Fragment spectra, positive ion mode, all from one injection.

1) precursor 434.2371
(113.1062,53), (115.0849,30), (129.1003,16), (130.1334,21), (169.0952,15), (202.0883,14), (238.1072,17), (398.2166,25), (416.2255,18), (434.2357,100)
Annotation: Losses from the precursor: H2O to 416.2255, 2 H2O to 398.2166. By mass alone: 130.1334 C6H16N3+, 115.0849 C5H11N2O+, 113.1062 C6H13N2+. Elutes at 316 s. Collision energy 32.

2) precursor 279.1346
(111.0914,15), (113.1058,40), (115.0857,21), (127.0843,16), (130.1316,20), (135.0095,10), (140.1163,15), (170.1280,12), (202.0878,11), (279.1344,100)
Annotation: By mass alone: 140.1163 C7H14N3+, 115.0857 C5H11N2O+, 113.1058 C6H13N2+, 111.0914 C6H11N2+. Elutes at 322 s. Collision energy 20.

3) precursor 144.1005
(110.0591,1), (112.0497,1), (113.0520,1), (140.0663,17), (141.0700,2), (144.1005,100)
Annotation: Composition C7H14NO2+; not identified further. A better scan would help confirm this. Elutes at 347 s. Collision energy 9.

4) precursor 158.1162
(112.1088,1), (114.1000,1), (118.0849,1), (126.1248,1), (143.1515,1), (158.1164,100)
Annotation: Composition C8H16NO2+; not identified further. Elutes at 321 s. Collision energy 10.

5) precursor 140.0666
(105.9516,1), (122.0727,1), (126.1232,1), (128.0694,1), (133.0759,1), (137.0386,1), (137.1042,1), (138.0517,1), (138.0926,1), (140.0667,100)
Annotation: Best ion formula, uncertain: C5H11NNaO2+. This ion alone may not settle the call. Elutes at 347 s. Collision energy 9.

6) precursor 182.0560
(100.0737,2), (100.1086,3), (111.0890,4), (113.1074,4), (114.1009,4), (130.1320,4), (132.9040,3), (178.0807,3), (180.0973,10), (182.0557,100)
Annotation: Best ion formula, uncertain: C7H13KNO2+. This ion alone may not settle the call. Elutes at 333 s. Collision energy 12.1.

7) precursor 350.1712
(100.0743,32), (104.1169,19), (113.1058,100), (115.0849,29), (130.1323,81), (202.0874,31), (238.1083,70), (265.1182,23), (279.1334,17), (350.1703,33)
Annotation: By mass alone: 130.1323 C6H16N3+, 115.0849 C5H11N2O+, 113.1058 C6H13N2+, 104.1169 C4H14N3+. Elutes at 336 s. Collision energy 26.

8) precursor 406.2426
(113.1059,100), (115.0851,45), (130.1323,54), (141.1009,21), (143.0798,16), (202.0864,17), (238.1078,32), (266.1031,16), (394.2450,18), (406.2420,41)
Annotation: By mass alone: 143.0798 C6H11N2O2+, 130.1323 C6H16N3+, 115.0851 C5H11N2O+, 113.1059 C6H13N2+. Elutes at 332 s. Collision energy 30.

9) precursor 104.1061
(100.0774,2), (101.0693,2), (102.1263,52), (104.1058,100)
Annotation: Composition C5H14NO+; not identified further. May be an in-source fragment. Elutes at 313 s. Collision energy 6.

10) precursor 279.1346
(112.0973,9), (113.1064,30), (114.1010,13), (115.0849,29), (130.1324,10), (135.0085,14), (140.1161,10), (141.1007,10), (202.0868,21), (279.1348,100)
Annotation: By mass alone: 140.1161 C7H14N3+, 115.0849 C5H11N2O+, 114.1010 C5H12N3+, 113.1064 C6H13N2+. Elutes at 331 s. Collision energy 20.

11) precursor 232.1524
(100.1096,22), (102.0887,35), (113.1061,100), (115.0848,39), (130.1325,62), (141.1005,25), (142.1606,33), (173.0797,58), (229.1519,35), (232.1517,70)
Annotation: Best ion formula, uncertain: C11H22NO4+. A better scan would help confirm this. Elutes at 334 s. Collision energy 16.

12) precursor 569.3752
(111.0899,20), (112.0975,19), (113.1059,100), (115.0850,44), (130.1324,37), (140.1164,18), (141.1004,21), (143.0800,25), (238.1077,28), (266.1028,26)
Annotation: By mass alone: 143.0800 C6H11N2O2+, 140.1164 C7H14N3+, 130.1324 C6H16N3+, 115.0850 C5H11N2O+, 113.1059 C6H13N2+, 111.0899 C6H11N2+. Elutes at 335 s. Collision energy 43.

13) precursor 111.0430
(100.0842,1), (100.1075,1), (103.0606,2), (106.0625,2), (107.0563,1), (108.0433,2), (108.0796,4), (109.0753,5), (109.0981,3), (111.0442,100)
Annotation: Best ion formula, uncertain: C6H7O2+. May be an in-source fragment. Elutes at 339 s. Collision energy 6.

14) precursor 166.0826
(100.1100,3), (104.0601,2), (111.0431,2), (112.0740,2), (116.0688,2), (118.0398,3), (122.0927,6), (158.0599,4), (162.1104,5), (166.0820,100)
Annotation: Best ion formula, uncertain: C7H13NNaO2+. Elutes at 338 s. Collision energy 11.

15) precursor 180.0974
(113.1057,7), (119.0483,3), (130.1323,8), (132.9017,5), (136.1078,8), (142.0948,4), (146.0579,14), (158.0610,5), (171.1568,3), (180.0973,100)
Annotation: Best ion formula, uncertain: C8H15NNaO2+. This ion alone may not settle the call. Elutes at 317 s. Collision energy 12.

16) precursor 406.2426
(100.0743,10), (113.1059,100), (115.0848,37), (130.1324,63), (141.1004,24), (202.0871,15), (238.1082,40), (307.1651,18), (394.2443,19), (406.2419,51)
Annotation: By mass alone: 130.1324 C6H16N3+, 115.0848 C5H11N2O+, 113.1059 C6H13N2+. Elutes at 322 s. Collision energy 30.

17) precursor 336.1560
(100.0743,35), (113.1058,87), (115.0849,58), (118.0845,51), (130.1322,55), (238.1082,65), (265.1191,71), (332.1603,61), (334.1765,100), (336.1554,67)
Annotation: By mass alone: 130.1322 C6H16N3+, 118.0845 C5H12NO2+, 115.0849 C5H11N2O+, 113.1058 C6H13N2+. Elutes at 344 s. Collision energy 24.

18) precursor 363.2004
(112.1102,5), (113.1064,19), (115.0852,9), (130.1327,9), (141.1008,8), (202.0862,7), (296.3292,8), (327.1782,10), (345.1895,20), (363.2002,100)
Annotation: Losses from the precursor: H2O to 345.1895, 2 H2O to 327.1782. By mass alone: 130.1327 C6H16N3+, 115.0852 C5H11N2O+, 113.1064 C6H13N2+, 112.1102 C7H14N+. Elutes at 321 s. Collision energy 27.

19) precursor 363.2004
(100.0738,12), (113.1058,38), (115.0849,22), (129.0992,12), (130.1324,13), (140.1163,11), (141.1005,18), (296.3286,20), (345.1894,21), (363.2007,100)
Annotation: Losses from the precursor: H2O to 345.1894. By mass alone: 140.1163 C7H14N3+, 130.1324 C6H16N3+, 115.0849 C5H11N2O+, 113.1058 C6H13N2+. Elutes at 330 s. Collision energy 27.

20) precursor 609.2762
(113.1061,63) C6H13N2+, (115.0854,69) C5H11N2O+, (129.1011,19) C6H13N2O+, (140.0660,19), (143.0792,49), (155.0793,29) C7H11N2O2+, (174.0895,94) C11H12NO+, (195.0627,100) C10H11O4+, (238.1081,33) C15H14N2O+•, (266.1024,31) C16H14N2O2+•
Annotation: [M+H]+ of C33H40N2O9; best candidate, uncertain: Reserpine, COC(=O)C1C2CC3c4[nH]c5cc(OC)ccc5c4CCN3CC2CC(OC(=O)c2cc(OC)c(OC)c(OC)c2)C1OC. Elutes at 342 s. Collision energy 46.
Structure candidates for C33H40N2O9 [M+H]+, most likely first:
  Reserpine, COC(=O)C1C2CC3c4[nH]c5cc(OC)ccc5c4CCN3CC2CC(OC(=O)c2cc(OC)c(OC)c(OC)c2)C1OC, p=0.60
  Methoserpidine, COC(=O)C1C2CC3c4[nH]c5ccc(OC)cc5c4CCN3CC2CC(OC(=O)c2cc(OC)c(OC)c(OC)c2)C1OC, p=0.18
  not listed, p=0.22

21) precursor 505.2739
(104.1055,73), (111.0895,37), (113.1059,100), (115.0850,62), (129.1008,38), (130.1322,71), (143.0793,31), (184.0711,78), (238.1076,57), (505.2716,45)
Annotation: By mass alone: 130.1322 C6H16N3+, 115.0850 C5H11N2O+, 113.1059 C6H13N2+, 104.1055 C5H14NO+. Elutes at 314 s. Collision energy 38.

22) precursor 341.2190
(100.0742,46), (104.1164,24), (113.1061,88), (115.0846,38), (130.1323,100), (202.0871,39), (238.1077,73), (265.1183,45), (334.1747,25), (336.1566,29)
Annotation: By mass alone: 130.1323 C6H16N3+, 113.1061 C6H13N2+. Elutes at 338 s. Collision energy 25.

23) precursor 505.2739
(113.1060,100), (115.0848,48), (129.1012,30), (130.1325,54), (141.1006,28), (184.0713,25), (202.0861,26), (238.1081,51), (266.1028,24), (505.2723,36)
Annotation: By mass alone: 130.1325 C6H16N3+, 115.0848 C5H11N2O+, 113.1060 C6H13N2+. Elutes at 322 s. Collision energy 38.

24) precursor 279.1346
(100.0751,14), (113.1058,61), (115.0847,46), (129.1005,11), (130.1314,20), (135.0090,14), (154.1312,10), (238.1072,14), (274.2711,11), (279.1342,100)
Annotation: By mass alone: 115.0847 C5H11N2O+, 113.1058 C6H13N2+, 100.0751 C5H10NO+. Elutes at 314 s. Collision energy 20.

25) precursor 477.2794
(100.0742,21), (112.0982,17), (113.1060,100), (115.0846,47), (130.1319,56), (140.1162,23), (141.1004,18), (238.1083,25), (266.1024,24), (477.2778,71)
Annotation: By mass alone: 140.1162 C7H14N3+, 130.1319 C6H16N3+, 113.1060 C6H13N2+. Elutes at 321 s. Collision energy 36.

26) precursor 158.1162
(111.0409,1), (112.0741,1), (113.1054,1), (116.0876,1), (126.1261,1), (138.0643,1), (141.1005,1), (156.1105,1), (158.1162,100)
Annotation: Best ion formula, uncertain: C8H16NO2+. Elutes at 330 s. Collision energy 10.

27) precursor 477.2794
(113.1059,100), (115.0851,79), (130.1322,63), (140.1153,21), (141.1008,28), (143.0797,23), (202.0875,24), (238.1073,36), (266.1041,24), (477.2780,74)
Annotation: By mass alone: 143.0797 C6H11N2O2+, 130.1322 C6H16N3+, 115.0851 C5H11N2O+, 113.1059 C6H13N2+. Elutes at 313 s. Collision energy 36.

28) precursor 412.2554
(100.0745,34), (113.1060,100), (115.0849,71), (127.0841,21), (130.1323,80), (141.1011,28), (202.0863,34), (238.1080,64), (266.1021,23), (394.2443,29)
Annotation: Losses from the precursor: H2O to 394.2443. By mass alone: 130.1323 C6H16N3+, 115.0849 C5H11N2O+, 113.1060 C6H13N2+. Elutes at 338 s. Collision energy 31.

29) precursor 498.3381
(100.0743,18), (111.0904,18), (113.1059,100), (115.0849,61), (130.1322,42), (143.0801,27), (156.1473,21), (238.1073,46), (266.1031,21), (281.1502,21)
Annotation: By mass alone: 156.1473 C8H18N3+, 143.0801 C6H11N2O2+, 130.1322 C6H16N3+, 115.0849 C5H11N2O+, 113.1059 C6H13N2+, 111.0904 C6H11N2+. Elutes at 335 s. Collision energy 37.4.

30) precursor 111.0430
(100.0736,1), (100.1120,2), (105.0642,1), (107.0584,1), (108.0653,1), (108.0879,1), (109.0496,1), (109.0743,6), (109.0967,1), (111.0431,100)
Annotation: Best ion formula, uncertain: C6H7O2+. May be an in-source fragment. Elutes at 326 s. Collision energy 6.

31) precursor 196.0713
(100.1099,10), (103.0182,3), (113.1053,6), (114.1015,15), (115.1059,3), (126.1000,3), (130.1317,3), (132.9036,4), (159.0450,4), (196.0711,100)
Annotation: Best ion formula, uncertain: C8H15KNO2+. This ion alone may not settle the call. Elutes at 321 s. Collision energy 13.

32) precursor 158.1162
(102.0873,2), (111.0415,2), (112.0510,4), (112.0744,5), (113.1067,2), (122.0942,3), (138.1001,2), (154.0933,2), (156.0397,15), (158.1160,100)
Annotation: Best ion formula, uncertain: C8H16NO2+. Elutes at 338 s. Collision energy 10.

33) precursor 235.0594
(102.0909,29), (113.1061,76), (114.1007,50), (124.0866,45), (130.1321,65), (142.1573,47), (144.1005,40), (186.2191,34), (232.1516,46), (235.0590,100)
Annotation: By mass alone: 114.1007 C5H12N3+, 102.0909 C5H12NO+. Elutes at 334 s. Collision energy 16.

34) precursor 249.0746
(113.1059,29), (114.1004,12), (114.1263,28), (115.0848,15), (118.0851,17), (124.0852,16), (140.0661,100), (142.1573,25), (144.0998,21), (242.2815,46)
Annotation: By mass alone: 124.0852 C6H10N3+, 118.0851 C5H12NO2+, 115.0848 C5H11N2O+, 113.1059 C6H13N2+. Elutes at 342 s. Collision energy 17.

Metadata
Organism: Homo sapiens
Acquired on: Agilent 6550 QTOF
Method: HILIC positive mode
Material: follicular fluid
Clinical group: unexplained infertility
This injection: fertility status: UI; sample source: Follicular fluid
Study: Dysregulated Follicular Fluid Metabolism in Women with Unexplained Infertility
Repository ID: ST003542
